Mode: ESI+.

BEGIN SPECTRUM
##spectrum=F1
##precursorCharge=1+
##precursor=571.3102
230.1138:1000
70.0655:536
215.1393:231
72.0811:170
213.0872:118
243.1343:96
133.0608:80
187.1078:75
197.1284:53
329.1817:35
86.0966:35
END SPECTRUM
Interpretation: By mass alone: 72.0811 C4H10N+, 70.0655 C4H8N+. Commonly read as 70.0655 (proline immonium), though other structures fit. Retention 2.2 min.

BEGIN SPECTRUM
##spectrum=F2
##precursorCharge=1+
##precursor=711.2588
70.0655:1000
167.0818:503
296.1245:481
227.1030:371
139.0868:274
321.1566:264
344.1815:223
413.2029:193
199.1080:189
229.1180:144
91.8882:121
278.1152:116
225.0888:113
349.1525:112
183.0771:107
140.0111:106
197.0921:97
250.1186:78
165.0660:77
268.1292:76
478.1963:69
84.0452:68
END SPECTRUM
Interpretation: By mass alone: 167.0818 C8H11N2O2+, 139.0868 C7H11N2O+, 70.0655 C4H8N+. Commonly read as 70.0655 (proline immonium), though other structures fit. Retention 2.1 min.

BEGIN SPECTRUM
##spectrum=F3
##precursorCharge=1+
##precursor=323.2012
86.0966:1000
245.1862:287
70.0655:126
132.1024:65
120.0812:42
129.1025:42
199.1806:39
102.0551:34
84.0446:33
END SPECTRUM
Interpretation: By mass alone: 132.1024 C6H14NO2+, 86.0966 C5H12N+, 70.0655 C4H8N+. Commonly read as 86.0966 (leucine or isoleucine immonium), though other structures fit. Retention 2.2 min.

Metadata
Sample origin: Bacteroides thetaiotaomicron
Acquired on: Q Exactive
Study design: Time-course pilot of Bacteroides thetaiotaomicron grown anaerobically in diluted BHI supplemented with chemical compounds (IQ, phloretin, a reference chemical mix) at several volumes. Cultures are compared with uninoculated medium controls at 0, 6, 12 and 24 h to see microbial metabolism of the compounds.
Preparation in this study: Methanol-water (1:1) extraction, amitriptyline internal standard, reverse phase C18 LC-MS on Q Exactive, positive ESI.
Sample: treatment: none (BHI only); material: culture supernatant; extract: methanol-water (1:1); setting: anaerobic; medium: diluted BHI; time: 12 h; strain: VPI-5482; method: C18 reverse phase, positive ESI, Q Exactive; dose: 100 uL
Data set: Bacteroides thetaiotaomicron
Keywords: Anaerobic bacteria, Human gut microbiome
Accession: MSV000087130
